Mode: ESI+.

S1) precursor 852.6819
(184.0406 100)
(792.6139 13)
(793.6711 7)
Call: Tentative composition C50H95NO7P+. A better scan would help confirm this. Observed at 23.8 min.

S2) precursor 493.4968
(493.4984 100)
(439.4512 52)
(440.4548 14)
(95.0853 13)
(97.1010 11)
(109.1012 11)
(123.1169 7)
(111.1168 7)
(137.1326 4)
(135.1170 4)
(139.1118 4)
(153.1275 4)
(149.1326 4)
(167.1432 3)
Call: Tentative composition C33H65O2+. A better scan would help confirm this. Observed at 24.6 min.
Peak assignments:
  493.4984: C33H65O2+ (precursor)
  439.4512: C29H59O2+ loss of C4H6
  167.1432: C11H19O+
  153.1275: C10H17O+
  149.1326: C11H17+
  139.1118: C9H15O+
  137.1326: C10H17+
  135.1170: C10H15+
  123.1169: C9H15+
  111.1168: C8H15+
  109.1012: C8H13+
  97.1010: C7H13+
  95.0853: C7H11+

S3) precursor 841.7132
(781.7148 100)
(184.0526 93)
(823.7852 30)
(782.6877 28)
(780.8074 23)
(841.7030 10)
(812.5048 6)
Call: Tentative composition C49H98N2O6P+. A better scan would help confirm this. Observed at 24.0 min.

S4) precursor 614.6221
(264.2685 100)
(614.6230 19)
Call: Probably Cer 42:1;O2, C42H83NO3, as [M+H-2H2O]+. Observed at 25.2 min.
Peak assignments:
  614.6230: C42H80NO+ (precursor)
  264.2685: C18H34N+

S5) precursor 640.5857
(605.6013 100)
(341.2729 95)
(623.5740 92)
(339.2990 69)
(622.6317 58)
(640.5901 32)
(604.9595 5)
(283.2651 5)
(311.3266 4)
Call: Composition C39H78NO5+; not identified further. A better scan would help confirm this. Much of the strong signal is not assigned to this ion. Observed at 24.2 min.

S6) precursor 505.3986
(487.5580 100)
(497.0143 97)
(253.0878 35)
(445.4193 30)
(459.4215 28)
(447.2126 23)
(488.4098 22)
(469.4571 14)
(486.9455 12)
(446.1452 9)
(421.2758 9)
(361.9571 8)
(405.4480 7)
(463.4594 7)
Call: Tentative composition C30H53N2O4+. A better scan would help confirm this. Observed at 24.9 min.

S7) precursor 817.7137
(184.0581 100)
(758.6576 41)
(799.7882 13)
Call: Tentative composition C47H98N2O6P+. A better scan would help confirm this. Observed at 24.4 min.

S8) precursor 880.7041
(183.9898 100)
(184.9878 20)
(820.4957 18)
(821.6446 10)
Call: Tentative composition C52H97NO7P+. The selected precursor is its M+2 isotope peak. Observed at 23.8 min.

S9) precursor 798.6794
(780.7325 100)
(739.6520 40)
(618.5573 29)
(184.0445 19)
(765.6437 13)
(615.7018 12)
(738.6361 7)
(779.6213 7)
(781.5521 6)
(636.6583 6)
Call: Composition C47H92NO8+; not identified further. A better scan would help confirm this. Observed at 23.9 min.

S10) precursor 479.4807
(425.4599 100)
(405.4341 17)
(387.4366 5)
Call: Tentative composition C32H63O2+. This ion alone may not settle the call. Much of the strong signal is not assigned to this ion. Observed at 24.3 min.

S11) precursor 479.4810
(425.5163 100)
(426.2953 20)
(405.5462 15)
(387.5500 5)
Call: Tentative composition C32H63O2+. This ion alone may not settle the call. Much of the strong signal is not assigned to this ion. Observed at 24.0 min.

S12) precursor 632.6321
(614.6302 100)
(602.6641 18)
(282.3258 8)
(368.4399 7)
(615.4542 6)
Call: Composition C42H82NO2+; not identified further. A better scan would help confirm this. Observed at 25.1 min.

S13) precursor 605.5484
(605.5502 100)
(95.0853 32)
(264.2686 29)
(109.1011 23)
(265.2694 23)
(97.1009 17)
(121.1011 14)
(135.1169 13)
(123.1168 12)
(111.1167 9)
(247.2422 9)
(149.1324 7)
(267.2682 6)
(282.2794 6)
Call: Tentative composition C39H73O4+. A better scan would help confirm this. Observed at 24.2 min.
Peak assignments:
  605.5502: C39H73O4+ (precursor)
  267.2682: C18H35O+
  247.2422: C18H31+
  149.1324: C11H17+
  135.1169: C10H15+
  123.1168: C9H15+
  121.1011: C9H13+
  111.1167: C8H15+
  109.1011: C8H13+
  97.1009: C7H13+
  95.0853: C7H11+

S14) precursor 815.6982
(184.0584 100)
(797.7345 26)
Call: Tentative composition C47H96N2O6P+. Much of the strong signal is not assigned to this ion. Observed at 24.4 min.

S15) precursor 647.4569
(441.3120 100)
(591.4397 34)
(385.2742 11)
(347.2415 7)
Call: Composition C42H64O3P+; not identified further. A better scan would help confirm this. Observed at 24.5 min.

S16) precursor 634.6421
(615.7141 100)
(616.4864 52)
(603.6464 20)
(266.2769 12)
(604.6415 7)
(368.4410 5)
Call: Likely inorganic or metal-containing ion. Observed at 25.2 min.

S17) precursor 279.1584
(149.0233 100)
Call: Likely formula C16H22O4 ([M+H]+, ion C16H23O4+). Class: Benzene and substituted derivatives. A better scan would help confirm this. Observed at 24.5 min.
Peak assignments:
  149.0233: C8H5O3+
Chance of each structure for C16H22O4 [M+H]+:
  Dibutyl phthalate, CCCCOC(=O)c1ccccc1C(=O)OCCCC: 25%
  Diisobutyl phthalate, CC(C)COC(=O)c1ccccc1C(=O)OCC(C)C: 7%
  Octyl hydrogen phthalate, CCCCCCCCOC(=O)c1ccccc1C(=O)O: 5%
  none of these: 63%

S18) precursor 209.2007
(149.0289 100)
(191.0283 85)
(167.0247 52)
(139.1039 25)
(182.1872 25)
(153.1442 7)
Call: Composition C13H25N2+; not identified further. A better scan would help confirm this. Much of the strong signal is not assigned to this ion. Observed at 24.7 min.

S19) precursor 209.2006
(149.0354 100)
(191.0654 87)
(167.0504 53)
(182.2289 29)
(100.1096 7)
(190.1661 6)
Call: Composition C13H25N2+; not identified further. A better scan would help confirm this. Much of the strong signal is not assigned to this ion. Observed at 25.3 min.

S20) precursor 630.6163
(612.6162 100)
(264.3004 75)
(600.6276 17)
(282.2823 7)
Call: Tentative composition C42H80NO2+. A better scan would help confirm this. Much of the strong signal is not assigned to this ion. Observed at 24.3 min.

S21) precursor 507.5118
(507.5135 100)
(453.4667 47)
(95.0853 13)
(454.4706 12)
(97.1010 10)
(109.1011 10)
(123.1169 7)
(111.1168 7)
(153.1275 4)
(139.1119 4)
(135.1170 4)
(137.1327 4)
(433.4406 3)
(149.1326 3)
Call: Tentative composition C34H67O2+. Observed at 25.0 min.
Peak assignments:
  507.5135: C34H67O2+ (precursor)
  453.4667: C30H61O2+ loss of C4H6
  433.4406: C30H57O+ loss of C4H10O
  153.1275: C10H17O+
  149.1326: C11H17+
  139.1119: C9H15O+
  137.1327: C10H17+
  135.1170: C10H15+
  123.1169: C9H15+
  111.1168: C8H15+
  109.1011: C8H13+
  97.1010: C7H13+
  95.0853: C7H11+

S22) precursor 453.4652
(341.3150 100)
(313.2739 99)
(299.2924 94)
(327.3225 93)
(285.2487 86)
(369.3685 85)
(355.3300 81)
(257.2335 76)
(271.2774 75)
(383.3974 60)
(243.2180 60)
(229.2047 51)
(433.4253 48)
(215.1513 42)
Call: Tentative composition C30H61O2+. Much of the strong signal is not assigned to this ion. Observed at 25.1 min.

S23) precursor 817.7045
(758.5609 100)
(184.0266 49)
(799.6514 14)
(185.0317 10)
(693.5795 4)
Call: Tentative composition C47H96N2O6P+. The selected precursor is its M+2 isotope peak. Observed at 24.2 min.

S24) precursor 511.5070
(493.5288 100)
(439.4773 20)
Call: Tentative composition C33H67O3+. A better scan would help confirm this. Much of the strong signal is not assigned to this ion. Observed at 24.6 min.

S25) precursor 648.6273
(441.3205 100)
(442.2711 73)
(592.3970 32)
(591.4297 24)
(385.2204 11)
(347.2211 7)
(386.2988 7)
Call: Composition C42H82NO3+; not identified further. A better scan would help confirm this. Observed at 24.5 min.

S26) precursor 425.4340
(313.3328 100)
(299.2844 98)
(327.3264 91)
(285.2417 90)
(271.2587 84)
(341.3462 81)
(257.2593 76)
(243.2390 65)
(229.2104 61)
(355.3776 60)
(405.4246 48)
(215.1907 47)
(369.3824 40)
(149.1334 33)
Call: Tentative composition C28H57O2+. Much of the strong signal is not assigned to this ion. Observed at 24.1 min.

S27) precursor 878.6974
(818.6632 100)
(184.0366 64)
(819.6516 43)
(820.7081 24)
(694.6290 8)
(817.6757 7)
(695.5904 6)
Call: Tentative composition C52H97NO7P+. A better scan would help confirm this. Observed at 23.9 min.
Peak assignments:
  820.7081: C51H97O5P+•
  819.6516: C49H90NO6P+•
  694.6290: C50H80N+
  184.0366: C4H11NO5P+

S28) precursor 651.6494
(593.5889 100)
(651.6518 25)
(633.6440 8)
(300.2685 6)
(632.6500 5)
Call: Likely inorganic or metal-containing ion. A better scan would help confirm this. Observed at 23.8 min.

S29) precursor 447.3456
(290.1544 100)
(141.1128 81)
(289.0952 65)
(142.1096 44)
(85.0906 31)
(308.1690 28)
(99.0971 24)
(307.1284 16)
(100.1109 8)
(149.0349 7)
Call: Tentative composition C28H47O4+. A better scan would help confirm this. Much of the strong signal is not assigned to this ion. Observed at 24.9 min.

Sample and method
Organism: Homo sapiens
Study design: Plasma lipidomics of two patient cohorts sampled before and one hour after an intervention: exercise treadmill testing or a planned myocardial infarction. Each patient serves as their own control.
Method: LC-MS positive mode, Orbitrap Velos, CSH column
Material: plasma
Extract: modified Folch chloroform/methanol
Project: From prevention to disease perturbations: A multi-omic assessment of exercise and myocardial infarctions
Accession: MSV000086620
